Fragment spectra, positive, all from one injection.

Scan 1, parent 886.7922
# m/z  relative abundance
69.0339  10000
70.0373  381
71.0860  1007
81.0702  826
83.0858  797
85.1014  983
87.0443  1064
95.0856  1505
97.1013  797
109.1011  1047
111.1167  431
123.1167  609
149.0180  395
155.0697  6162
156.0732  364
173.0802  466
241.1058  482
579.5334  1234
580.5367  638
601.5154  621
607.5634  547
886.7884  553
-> Fragments with one fitting formula: 109.1011 C8H13+, 97.1013 C7H13+, 95.0856 C7H11+, 87.0443 C4H7O2+, 85.1014 C6H13+, 83.0858 C6H11+, 81.0702 C6H9+, 71.0860 C5H11+, 69.0339 C4H5O+. Eluted at 12.9 min.

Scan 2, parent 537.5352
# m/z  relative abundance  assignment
57.0341  210
57.0704  613  C4H9+
71.0859  739  C5H11+
80.9481  324
81.0703  201
85.1014  615  C6H13+
91.0575  347
95.0857  264
149.0180  536
167.0549  656
281.2940  2201  C18H37N2+
282.2778  10000  C18H36NO+
283.2815  1404
299.0604  1240
299.3044  1030  C18H39N2O+
300.0610  379
301.0585  248
344.9750  201
-> [M+H]+ of C34H68N2O2; a weak lead is N-[2-(hexadecanoylamino)ethyl]hexadecanamide, CCCCCCCCCCCCCCCC(=O)NCCNC(=O)CCCCCCCCCCCCCCC or something close to it. Eluted at 12.9 min.
Structure candidates for C34H68N2O2 [M+H]+, most likely first: N-[2-(hexadecanoylamino)ethyl]hexadecanamide, CCCCCCCCCCCCCCCC(=O)NCCNC(=O)CCCCCCCCCCCCCCC (0.70); 2-hexyl-N-[2-(2-hexyldecanoylamino)ethyl]decanamide, CCCCCCCCC(CCCCCC)C(=O)NCCNC(=O)C(CCCCCC)CCCCCCCC (0.04); none of these (0.26)

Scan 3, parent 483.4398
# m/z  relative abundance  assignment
57.0705  9370  C4H9+
71.0860  10000  C5H11+
80.9482  3372
82.9453  958
85.1014  9937  C6H13+
89.0598  1860
90.9769  1892
95.0857  1064  C7H11+
96.9219  1345
97.1014  926  C7H13+
99.1169  1165  C7H15+
100.1124  1593
101.0598  6309  C5H9O2+
105.0700  1035  C8H9+
107.9664  1315
111.0439  3750  C6H7O2+
129.0544  8364  C6H9O3+
133.0857  1492
147.0647  4839  C6H11O4+
149.0181  3796
220.9337  956
278.9753  936
-> Likely formula C30H58O4 ([M+H]+, ion C30H59O4+). Eluted at 13.2 min.
Structure candidates for C30H58O4 [M+H]+, most likely first: bis(10-methylundecyl) hexanedioate, CC(C)CCCCCCCCCOC(=O)CCCCC(=O)OCCCCCCCCCC(C)C (0.18); didodecyl hexanedioate, CCCCCCCCCCCCOC(=O)CCCCC(=O)OCCCCCCCCCCCC (0.11); none of these (0.71)

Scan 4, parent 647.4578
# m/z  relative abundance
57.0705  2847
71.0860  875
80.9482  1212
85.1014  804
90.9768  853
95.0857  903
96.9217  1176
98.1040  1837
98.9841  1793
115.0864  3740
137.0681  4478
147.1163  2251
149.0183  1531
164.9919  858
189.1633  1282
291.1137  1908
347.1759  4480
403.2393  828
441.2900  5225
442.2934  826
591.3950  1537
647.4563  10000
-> Fragments with one fitting formula: 147.1163 C11H15+, 115.0864 C5H11N2O+, 95.0857 C7H11+, 85.1014 C6H13+, 71.0860 C5H11+, 57.0705 C4H9+. Eluted at 13.2 min.

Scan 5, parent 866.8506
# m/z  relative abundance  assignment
67.0547  574  C5H7+
69.0703  838  C5H9+
71.0859  10000  C5H11+
72.0893  547
80.9482  469
81.0700  1664  C6H9+
83.0857  1534  C6H11+
85.1014  9204  C6H13+
95.0856  2764  C7H11+
96.9218  482
97.1013  1506  C7H13+
98.1080  599
99.1166  911  C7H15+
109.1011  1704  C8H13+
111.1166  871  C8H15+
113.1321  593  C8H17+
123.1166  974
137.1319  673  C10H17+
149.0179  1086
510.4852  496
579.5338  696
607.5645  470
-> Ion formula probably C55H112NO5+. Eluted at 13.5 min.

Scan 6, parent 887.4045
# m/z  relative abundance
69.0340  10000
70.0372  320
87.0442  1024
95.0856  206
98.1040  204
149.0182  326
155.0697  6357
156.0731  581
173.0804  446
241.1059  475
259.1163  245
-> Fragments with one fitting formula: 87.0442 C4H7O2+, 69.0340 C4H5O+. Eluted at 13.5 min.

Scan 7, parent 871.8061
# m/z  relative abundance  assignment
69.0703  353  C5H9+
70.0355  270
71.0860  4114  C5H11+
80.9481  244
81.0701  801  C6H9+
83.0858  486  C6H11+
85.1014  3931  C6H13+
95.0857  920  C7H11+
96.8689  533
96.9219  319
96.9802  278
97.1012  564  C7H13+
99.1168  415  C7H15+
109.1011  763  C8H13+
111.1167  274  C8H15+
113.1327  251  C8H17+
121.1013  287
123.1165  332
137.1323  294  C10H17+
149.0181  565
565.5532  313  C37H73O3+
871.8058  10000  precursor
-> Ion formula probably C55H108NaO5+. Eluted at 13.5 min.

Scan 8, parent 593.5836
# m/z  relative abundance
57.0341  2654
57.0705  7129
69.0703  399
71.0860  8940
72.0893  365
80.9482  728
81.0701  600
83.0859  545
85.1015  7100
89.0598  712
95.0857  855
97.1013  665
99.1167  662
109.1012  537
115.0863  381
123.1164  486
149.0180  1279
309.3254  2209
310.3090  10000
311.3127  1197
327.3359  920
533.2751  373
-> Fragments with one fitting formula: 109.1012 C8H13+, 99.1167 C7H15+, 97.1013 C7H13+, 95.0857 C7H11+, 89.0598 C4H9O2+, 85.1015 C6H13+, 83.0859 C6H11+, 81.0701 C6H9+, 71.0860 C5H11+, 57.0705 C4H9+, 57.0341 C3H5O+. Eluted at 13.6 min.

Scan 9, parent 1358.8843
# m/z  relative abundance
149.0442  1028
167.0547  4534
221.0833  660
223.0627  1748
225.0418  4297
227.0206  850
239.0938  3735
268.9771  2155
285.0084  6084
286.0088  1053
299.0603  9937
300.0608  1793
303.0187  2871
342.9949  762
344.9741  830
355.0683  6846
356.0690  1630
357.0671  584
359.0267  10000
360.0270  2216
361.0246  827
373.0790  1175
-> Likely siloxane background ion. Eluted at 13.6 min.

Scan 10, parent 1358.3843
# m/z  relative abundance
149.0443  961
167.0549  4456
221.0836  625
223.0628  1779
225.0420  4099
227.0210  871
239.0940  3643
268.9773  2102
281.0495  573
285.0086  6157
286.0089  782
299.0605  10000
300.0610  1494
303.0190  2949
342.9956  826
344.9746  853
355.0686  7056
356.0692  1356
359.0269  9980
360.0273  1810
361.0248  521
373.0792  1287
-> Likely siloxane background ion. Eluted at 13.6 min.

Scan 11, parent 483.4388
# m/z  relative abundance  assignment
57.0704  8403  C4H9+
71.0860  10000  C5H11+
80.9481  2883
81.0701  828  C6H9+
82.9451  967
85.1014  9316  C6H13+
89.0598  1952
90.9766  1858
95.0856  1334  C7H11+
96.9216  1123
97.1013  844  C7H13+
99.1166  1508  C7H15+
100.1121  1675
101.0597  6040  C5H9O2+
107.9667  1281
111.0438  2998  C6H7O2+
129.0542  7593  C6H9O3+
133.0854  1228
147.0646  5503  C6H11O4+
149.0179  3408
164.9920  966
220.9335  945
-> Likely formula C30H58O4 ([M+H]+, ion C30H59O4+). Eluted at 13.9 min.
Structure candidates for C30H58O4 [M+H]+, most likely first: bis(10-methylundecyl) hexanedioate, CC(C)CCCCCCCCCOC(=O)CCCCC(=O)OCCCCCCCCCC(C)C (0.18); didodecyl hexanedioate, CCCCCCCCCCCCOC(=O)CCCCC(=O)OCCCCCCCCCCCC (0.11); none of these (0.71)

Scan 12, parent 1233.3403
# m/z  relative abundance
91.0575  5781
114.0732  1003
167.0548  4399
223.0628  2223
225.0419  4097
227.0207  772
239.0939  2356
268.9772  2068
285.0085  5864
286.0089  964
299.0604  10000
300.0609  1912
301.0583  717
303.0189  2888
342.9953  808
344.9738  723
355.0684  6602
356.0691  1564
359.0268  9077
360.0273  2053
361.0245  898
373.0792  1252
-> Likely siloxane background ion. Eluted at 14.4 min.

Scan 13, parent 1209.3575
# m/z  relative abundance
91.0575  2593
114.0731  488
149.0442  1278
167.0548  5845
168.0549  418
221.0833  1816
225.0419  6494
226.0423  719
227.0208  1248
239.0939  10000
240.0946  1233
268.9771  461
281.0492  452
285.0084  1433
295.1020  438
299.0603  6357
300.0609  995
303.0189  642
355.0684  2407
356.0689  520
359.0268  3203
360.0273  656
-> Likely siloxane background ion. Eluted at 14.5 min.

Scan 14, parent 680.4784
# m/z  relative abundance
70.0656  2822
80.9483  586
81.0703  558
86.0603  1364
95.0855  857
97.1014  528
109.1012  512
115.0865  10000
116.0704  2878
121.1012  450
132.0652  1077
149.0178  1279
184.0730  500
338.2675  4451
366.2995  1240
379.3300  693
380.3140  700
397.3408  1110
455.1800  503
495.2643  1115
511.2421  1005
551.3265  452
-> Ion formula probably C42H67NO4P+. This ion alone may not settle the call. Eluted at 14.5 min.

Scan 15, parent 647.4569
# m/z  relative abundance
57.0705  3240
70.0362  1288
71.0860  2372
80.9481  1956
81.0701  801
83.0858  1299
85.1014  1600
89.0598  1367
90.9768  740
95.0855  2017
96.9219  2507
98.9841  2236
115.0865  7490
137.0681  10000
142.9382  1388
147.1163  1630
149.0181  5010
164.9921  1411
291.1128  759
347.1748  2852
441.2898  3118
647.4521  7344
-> Fragments with one fitting formula: 147.1163 C11H15+, 115.0865 C5H11N2O+, 95.0855 C7H11+, 89.0598 C4H9O2+, 85.1014 C6H13+, 83.0858 C6H11+, 81.0701 C6H9+, 71.0860 C5H11+, 57.0705 C4H9+. Eluted at 14.5 min.

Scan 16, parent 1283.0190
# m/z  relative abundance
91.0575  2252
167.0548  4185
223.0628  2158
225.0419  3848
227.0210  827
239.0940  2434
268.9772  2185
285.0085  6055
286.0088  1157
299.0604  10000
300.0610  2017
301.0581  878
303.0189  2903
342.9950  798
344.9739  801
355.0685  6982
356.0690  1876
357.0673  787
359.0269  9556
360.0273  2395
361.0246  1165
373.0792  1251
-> Likely siloxane background ion. Eluted at 14.7 min.

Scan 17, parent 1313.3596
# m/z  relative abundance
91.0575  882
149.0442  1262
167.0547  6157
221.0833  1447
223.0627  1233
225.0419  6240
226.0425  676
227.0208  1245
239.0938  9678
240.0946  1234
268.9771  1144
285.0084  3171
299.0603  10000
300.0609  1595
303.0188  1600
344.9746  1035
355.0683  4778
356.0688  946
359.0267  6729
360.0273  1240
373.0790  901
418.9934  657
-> Likely siloxane background ion. Eluted at 15.0 min.

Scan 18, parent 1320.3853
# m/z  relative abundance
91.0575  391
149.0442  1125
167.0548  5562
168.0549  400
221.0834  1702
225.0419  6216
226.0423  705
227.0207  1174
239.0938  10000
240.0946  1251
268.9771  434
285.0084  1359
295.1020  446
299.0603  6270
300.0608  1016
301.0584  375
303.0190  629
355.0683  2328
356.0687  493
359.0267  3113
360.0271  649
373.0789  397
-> Likely siloxane background ion. Eluted at 15.1 min.

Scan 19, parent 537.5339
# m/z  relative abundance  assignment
57.0703  206
71.0860  240
80.9481  384
81.0700  224
85.1015  229
91.0576  378
95.0856  387
109.1010  211
149.0181  958
167.0549  884
281.2940  2306  C18H37N2+
282.2778  10000  C18H36NO+
283.2816  1255
299.0604  1589
299.3044  1156  C18H39N2O+
300.0612  582
301.0589  282
344.9745  259
-> [M+H]+ of C34H68N2O2; probably N-[2-(hexadecanoylamino)ethyl]hexadecanamide, CCCCCCCCCCCCCCCC(=O)NCCNC(=O)CCCCCCCCCCCCCCC or a near isomer. Eluted at 15.1 min.
Structure candidates for C34H68N2O2 [M+H]+, most likely first: N-[2-(hexadecanoylamino)ethyl]hexadecanamide, CCCCCCCCCCCCCCCC(=O)NCCNC(=O)CCCCCCCCCCCCCCC (0.70); 2-hexyl-N-[2-(2-hexyldecanoylamino)ethyl]decanamide, CCCCCCCCC(CCCCCC)C(=O)NCCNC(=O)C(CCCCCC)CCCCCCCC (0.04); none of these (0.26)

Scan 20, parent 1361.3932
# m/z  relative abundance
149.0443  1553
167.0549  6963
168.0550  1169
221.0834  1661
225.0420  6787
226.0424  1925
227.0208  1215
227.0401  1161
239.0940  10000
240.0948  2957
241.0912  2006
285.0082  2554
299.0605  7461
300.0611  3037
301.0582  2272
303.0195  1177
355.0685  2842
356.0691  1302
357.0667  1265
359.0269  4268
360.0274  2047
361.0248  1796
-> Likely siloxane background ion. Eluted at 15.2 min.

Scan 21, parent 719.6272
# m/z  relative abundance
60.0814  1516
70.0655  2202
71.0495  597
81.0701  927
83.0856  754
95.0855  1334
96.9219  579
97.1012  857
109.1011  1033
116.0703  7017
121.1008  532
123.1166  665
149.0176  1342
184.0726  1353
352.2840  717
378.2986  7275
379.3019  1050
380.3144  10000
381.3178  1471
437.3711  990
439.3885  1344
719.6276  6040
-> Formula candidates: C44H83N2O5+, score 0.55. Under C44H83N2O5+: peaks explained: 439.3885 C26H51N2O3+, 380.3144 C23H42NO3+, 378.2986 C23H40NO3+, 352.2840 C21H38NO3+, 116.0703 C5H10NO2+, 109.1011 C8H13+, 97.1012 C7H13+, 95.0855 C7H11+, 83.0856 C6H11+, 81.0701 C6H9+, 71.0495 C4H7O+, 70.0655 C4H8N+, 60.0814 C3H10N+. Eluted at 15.2 min.

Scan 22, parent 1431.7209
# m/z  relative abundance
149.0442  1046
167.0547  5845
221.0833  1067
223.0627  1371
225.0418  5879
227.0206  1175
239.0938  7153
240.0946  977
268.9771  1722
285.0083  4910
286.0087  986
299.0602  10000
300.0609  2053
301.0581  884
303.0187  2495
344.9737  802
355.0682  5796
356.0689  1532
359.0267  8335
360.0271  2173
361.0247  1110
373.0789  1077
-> Likely siloxane background ion. Eluted at 15.5 min.

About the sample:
Organism or sample type: Mus musculus
Mass spectrometer: Q Exactive Plus
Study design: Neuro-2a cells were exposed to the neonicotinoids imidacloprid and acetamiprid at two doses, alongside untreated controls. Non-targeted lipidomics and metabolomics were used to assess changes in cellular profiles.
Sample metadata: treatment: acetamiprid; material: cells; strain: Neuro-2a
Dataset: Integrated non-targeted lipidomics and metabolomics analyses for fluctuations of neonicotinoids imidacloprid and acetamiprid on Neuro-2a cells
